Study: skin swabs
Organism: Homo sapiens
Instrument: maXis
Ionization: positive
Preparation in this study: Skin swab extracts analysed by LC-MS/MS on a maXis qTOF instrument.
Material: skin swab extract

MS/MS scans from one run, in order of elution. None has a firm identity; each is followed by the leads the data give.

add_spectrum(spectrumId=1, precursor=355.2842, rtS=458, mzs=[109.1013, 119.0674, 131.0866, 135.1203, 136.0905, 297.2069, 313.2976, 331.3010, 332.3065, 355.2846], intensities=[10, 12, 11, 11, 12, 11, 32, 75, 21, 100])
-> Tentative composition C21H39O4+. This ion alone may not settle the call.

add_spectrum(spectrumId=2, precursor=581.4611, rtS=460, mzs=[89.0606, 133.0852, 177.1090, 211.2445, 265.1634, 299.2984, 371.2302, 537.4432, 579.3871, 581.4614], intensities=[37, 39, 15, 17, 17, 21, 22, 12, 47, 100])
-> Tentative composition C31H65O9+.

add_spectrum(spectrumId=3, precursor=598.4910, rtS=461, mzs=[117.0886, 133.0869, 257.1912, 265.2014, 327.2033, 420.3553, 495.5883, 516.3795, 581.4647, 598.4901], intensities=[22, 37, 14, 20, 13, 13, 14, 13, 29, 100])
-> Tentative composition C31H68NO9+. A better scan would help confirm this.

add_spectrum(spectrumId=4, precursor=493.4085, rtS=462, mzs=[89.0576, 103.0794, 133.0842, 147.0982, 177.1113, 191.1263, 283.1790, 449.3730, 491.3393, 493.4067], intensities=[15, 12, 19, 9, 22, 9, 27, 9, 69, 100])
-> Composition C27H57O7+; not identified further. A better scan would help confirm this.

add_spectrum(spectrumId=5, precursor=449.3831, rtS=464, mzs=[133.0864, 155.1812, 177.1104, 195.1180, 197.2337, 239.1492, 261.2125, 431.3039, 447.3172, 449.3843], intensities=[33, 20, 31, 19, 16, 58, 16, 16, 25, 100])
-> Composition C25H53O6+; not identified further. A better scan would help confirm this.

add_spectrum(spectrumId=6, precursor=466.4091, rtS=464, mzs=[133.0863, 142.1637, 239.1491, 263.1564, 270.8699, 298.3593, 399.2496, 449.3842, 450.3808, 451.3824], intensities=[13, 11, 13, 9, 11, 11, 10, 100, 35, 17], annotation=["", "", "C10H23O6+", "", "", "", "", "C25H53O6+ (NH3 lost)", "C24H52NO6+ (CH4 lost)", ""])
-> Composition C25H56NO6+; not identified further. A better scan would help confirm this. (p = 0.96)

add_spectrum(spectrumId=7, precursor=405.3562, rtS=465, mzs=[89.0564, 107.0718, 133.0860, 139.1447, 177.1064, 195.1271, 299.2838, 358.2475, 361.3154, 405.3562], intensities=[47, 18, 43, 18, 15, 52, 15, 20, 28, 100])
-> Tentative composition C23H49O5+. A better scan would help confirm this. Much of the strong signal is not assigned to this ion.

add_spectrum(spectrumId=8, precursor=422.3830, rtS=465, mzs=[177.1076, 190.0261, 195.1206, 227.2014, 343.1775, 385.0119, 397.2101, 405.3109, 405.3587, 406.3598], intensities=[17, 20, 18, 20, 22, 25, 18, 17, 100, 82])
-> Composition C23H52NO5+; not identified further. A better scan would help confirm this. Much of the strong signal is not assigned to this ion.

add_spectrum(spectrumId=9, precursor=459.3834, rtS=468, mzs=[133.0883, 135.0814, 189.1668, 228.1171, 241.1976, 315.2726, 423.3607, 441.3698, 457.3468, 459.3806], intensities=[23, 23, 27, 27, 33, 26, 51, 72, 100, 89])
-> Tentative composition C30H51O3+.

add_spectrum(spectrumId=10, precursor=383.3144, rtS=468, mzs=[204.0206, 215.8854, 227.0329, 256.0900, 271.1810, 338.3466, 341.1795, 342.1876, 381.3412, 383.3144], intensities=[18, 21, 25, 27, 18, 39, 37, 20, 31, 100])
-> Tentative composition C21H44NaO4+. This ion alone may not settle the call. Much of the strong signal is not assigned to this ion.

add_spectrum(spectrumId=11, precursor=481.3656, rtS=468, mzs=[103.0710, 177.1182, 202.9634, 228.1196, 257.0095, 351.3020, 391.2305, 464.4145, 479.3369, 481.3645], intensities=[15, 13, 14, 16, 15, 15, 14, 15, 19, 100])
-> Tentative composition C30H50NaO3+. This ion alone may not settle the call. Much of the strong signal is not assigned to this ion.

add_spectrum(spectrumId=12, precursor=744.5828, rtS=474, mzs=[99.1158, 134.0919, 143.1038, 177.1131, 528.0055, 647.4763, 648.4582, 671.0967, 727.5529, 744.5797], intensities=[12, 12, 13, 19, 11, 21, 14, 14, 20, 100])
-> Tentative composition C38H82NO12+. This ion alone may not settle the call.

add_spectrum(spectrumId=13, precursor=469.4360, rtS=475, mzs=[226.2149, 227.2213, 269.2592, 270.2409, 287.2697, 451.4261, 452.4188, 466.8262, 467.5342, 469.4333], intensities=[100, 13, 31, 35, 38, 14, 11, 7, 7, 58], annotation=["C14H28NO+", "", "C16H33N2O+", "C16H32NO2+ (C12H25NO lost)", "C16H35N2O2+ (C12H22O lost)", "C28H55N2O2+ (H2O lost)", "", "", "", "C28H57N2O3+ (precursor)"])
-> [M+H]+ of C28H56N2O3; a weak lead is N-[2-[dodecanoyl(2-hydroxyethyl)amino]ethyl]dodecanamide, CCCCCCCCCCCC(=O)NCCN(CCO)C(=O)CCCCCCCCCCC or something close to it. (p = 0.69).
Possible structures for C28H56N2O3 [M+H]+ (probability): N-[2-[dodecanoyl(2-hydroxyethyl)amino]ethyl]dodecanamide, CCCCCCCCCCCC(=O)NCCN(CCO)C(=O)CCCCCCCCCCC, p=0.69; something else, p=0.31

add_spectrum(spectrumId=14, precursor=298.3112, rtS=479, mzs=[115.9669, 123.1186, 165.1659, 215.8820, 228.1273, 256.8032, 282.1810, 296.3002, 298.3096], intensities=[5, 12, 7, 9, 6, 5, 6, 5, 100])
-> Tentative composition C19H40NO+. A better scan would help confirm this.

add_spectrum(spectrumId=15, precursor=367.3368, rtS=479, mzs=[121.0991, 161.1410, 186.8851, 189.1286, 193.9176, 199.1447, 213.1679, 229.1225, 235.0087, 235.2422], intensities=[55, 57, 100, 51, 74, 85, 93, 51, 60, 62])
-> Tentative composition C27H43+. This ion alone may not settle the call. Much of the strong signal is not assigned to this ion.

add_spectrum(spectrumId=16, precursor=524.4517, rtS=481, mzs=[133.0835, 222.1364, 307.9085, 313.3088, 480.0352, 481.3608, 507.4239, 508.4267, 522.5947, 524.4510], intensities=[15, 8, 7, 7, 8, 9, 100, 28, 35, 47], annotation=["", "", "", "", "", "", "C28H59O7+ (NH3 lost)", "", "", "C28H62NO7+ (precursor)"])
-> Tentative composition C28H62NO7+. This ion alone may not settle the call. (p = 0.75)

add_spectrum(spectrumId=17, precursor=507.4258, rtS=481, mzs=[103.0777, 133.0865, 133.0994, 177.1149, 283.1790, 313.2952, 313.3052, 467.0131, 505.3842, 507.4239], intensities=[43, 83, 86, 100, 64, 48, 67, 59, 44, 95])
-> Tentative composition C28H59O7+. Much of the strong signal is not assigned to this ion.

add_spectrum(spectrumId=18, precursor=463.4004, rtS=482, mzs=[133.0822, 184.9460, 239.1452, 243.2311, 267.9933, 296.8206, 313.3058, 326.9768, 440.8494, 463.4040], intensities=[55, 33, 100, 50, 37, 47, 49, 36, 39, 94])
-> Tentative composition C26H55O6+. A better scan would help confirm this. Much of the strong signal is not assigned to this ion.

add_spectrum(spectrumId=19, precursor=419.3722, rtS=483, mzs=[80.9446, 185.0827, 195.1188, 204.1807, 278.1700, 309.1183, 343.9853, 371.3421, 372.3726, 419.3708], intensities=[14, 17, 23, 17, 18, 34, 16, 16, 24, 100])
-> Tentative composition C24H51O5+. A better scan would help confirm this. Much of the strong signal is not assigned to this ion.

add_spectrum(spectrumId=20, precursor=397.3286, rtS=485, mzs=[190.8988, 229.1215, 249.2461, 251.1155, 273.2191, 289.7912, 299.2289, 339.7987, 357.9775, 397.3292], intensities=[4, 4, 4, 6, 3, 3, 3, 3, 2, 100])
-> Composition C22H46NaO4+; not identified further. This ion alone may not settle the call.

add_spectrum(spectrumId=21, precursor=206.1378, rtS=486, mzs=[102.0597, 111.0685, 113.0601, 114.0533, 122.0961, 131.0680, 152.1158, 170.1147, 188.1258, 206.1389], intensities=[5, 4, 5, 2, 3, 3, 5, 3, 12, 100], annotation=["", "", "C6H9O2+ (C3H11NO2 lost)", "", "C8H12N+ (CH8O4 lost)", "", "", "", "C9H18NO3+ (H2O lost)", "C9H20NO4+ (precursor)"])
-> [M+H]+ of C9H19NO4; best candidate, uncertain: Dexpanthenol, CC(C)(CO)C(O)C(=O)NCCCO. (p = 0.53).
Possible structures for C9H19NO4 [M+H]+ (probability): Dexpanthenol, CC(C)(CO)C(O)C(=O)NCCCO, p=0.53; something else, p=0.47

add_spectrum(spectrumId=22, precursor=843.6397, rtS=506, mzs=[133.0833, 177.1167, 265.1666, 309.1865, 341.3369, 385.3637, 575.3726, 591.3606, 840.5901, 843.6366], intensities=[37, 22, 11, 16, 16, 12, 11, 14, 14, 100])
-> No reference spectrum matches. No confident formula.

add_spectrum(spectrumId=23, precursor=667.5355, rtS=510, mzs=[89.0583, 133.0868, 177.1127, 221.1326, 309.1899, 341.3448, 385.3642, 415.2567, 664.4847, 667.5350], intensities=[14, 45, 21, 14, 9, 14, 13, 14, 8, 100], annotation=["", "", "", "C17H17+", "C14H29O7+", "C22H45O2+", "C24H49O3+", "C18H39O10+", "", "C36H75O10+ (precursor)"])
-> Tentative composition C36H75O10+. Likely class: Organooxygen compounds. (p = 0.65).
Possible structures for C36H74O10 [M+H]+ (probability): CCCCCCCCCCCCCCCCCCOCCOCCOCCOCCOCCOCCOCCOCCOCCO, p=0.20; CCCCCCCCCCOCCCC(CCCCCC)C(CO)OCCOCCOCCOCCOCCOCCOCCO, p=0.03; something else, p=0.77

add_spectrum(spectrumId=24, precursor=640.5366, rtS=511, mzs=[117.0940, 133.0851, 169.1953, 177.1125, 303.1999, 341.3373, 371.2255, 623.5115, 624.5138, 640.5355], intensities=[3, 18, 2, 6, 2, 2, 2, 24, 10, 100], annotation=["", "", "C12H25+", "", "", "C22H45O2+", "C16H35O9+", "C34H71O9+ (NH3 lost)", "", "C34H74NO9+ (precursor)"])
-> Likely CCCCCCCCCCCCCCCCCCOCCOCCOCCOCCOCCOCCOCCOCCO or a close isomer (C34H70O9, [M+NH4]+). (p = 0.71).
Possible structures for C34H70O9 [M+NH4]+ (probability): CCCCCCCCCCCCCCCCCCOCCOCCOCCOCCOCCOCCOCCOCCO, p=0.71; something else, p=0.29

add_spectrum(spectrumId=25, precursor=579.4820, rtS=513, mzs=[89.0583, 133.0845, 177.1124, 221.1361, 228.1146, 253.2924, 283.1717, 327.2018, 385.3645, 579.4861], intensities=[55, 37, 19, 50, 21, 25, 19, 25, 27, 100], annotation=["", "", "", "", "", "", "", "C14H31O8+", "C24H49O3+ (C8H18O5 lost)", "C32H67O8+ (precursor)"])
-> Tentative composition C32H67O8+. (p = 0.62).
Possible structures for C32H66O8 [M+H]+ (probability): CCCCCCCCCCCCCCCCCCOCCOCCOCCOCCOCCOCCOCCO, p=0.38; something else, p=0.62

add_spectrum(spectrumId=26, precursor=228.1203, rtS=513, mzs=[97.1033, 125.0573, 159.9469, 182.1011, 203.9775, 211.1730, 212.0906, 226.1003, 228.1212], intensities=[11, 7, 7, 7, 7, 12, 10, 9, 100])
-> Composition C9H19NNaO4+; not identified further. This ion alone may not settle the call.

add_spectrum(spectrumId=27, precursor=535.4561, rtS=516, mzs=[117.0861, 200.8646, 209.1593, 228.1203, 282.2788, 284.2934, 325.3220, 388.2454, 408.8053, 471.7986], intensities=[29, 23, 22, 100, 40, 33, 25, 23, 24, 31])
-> Tentative composition C30H63O7+. A better scan would help confirm this. Much of the strong signal is not assigned to this ion.

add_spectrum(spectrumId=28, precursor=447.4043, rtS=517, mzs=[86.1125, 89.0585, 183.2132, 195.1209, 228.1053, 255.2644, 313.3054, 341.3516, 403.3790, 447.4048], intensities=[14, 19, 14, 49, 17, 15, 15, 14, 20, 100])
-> Tentative composition C26H55O5+.

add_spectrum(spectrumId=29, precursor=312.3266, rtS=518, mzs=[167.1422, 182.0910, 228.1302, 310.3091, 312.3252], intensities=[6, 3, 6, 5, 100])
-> Tentative composition C20H42NO+. A better scan would help confirm this.

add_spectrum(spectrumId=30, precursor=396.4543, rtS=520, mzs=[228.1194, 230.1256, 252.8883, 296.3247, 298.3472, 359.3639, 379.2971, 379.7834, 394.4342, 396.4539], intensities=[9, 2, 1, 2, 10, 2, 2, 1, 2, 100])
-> Tentative composition C27H58N+.
